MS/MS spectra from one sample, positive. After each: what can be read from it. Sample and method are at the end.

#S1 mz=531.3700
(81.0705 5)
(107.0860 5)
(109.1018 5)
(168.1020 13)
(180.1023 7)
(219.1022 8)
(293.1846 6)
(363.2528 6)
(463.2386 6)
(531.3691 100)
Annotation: Best ion formula, uncertain: C32H51O6+. This scan alone may not settle the call. Observed at 3.9 min.
Peak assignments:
  81.0705 C6H9+
  107.0860 C8H11+
  109.1018 C8H13+
  219.1022 C13H15O3+
  363.2528 C22H35O4+
  531.3691 precursor

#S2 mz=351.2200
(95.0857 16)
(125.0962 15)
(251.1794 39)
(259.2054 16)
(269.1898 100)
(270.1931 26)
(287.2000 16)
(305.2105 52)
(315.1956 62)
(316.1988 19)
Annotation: Fragments with one fitting formula: 95.0857 C7H11+. Observed at 4.0 min.

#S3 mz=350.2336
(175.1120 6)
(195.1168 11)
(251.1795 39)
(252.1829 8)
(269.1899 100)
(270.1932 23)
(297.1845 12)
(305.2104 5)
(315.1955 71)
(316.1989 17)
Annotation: [M+NH4]+ of C20H28O4; a weak lead is CC(C)(O)c1ccc2c(c1)C(O)CC1C(C)(C(=O)O)CCCC21C or something close to it. Observed at 4.0 min.
Peak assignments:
  175.1120 C12H15O+
  251.1795 C19H23+
  269.1899 C19H25O+
  297.1845 C20H25O2+
  305.2104 C19H29O3+
  315.1955 C20H27O3+
Structure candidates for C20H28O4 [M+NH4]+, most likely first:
  CC(C)(O)c1ccc2c(c1)C(O)CC1C(C)(C(=O)O)CCCC21C (28%)
  CC(CO)c1ccc2c(c1)C(O)CC1C(C)(C(=O)O)CCCC21C (12%)
  1beta,7beta-Dihydroxydehydroabietic acid, CC(C)c1ccc2c(c1)C(O)CC1C(C)(C(=O)O)CCC(O)C21C (5%)
  CC(C)(O)c1ccc2c(c1)CCC1C(C)(C(=O)O)CCC(O)C21C (3%)
  CC(O)(CO)c1ccc2c(c1)CCC1C(C)(C(=O)O)CCCC21C (3%)
  something else (49%)

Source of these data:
Species: Rattus norvegicus
MS platform: Q Exactive
Material: feces
Project: ONR RatStudy
Keywords: Sleep Deprivation
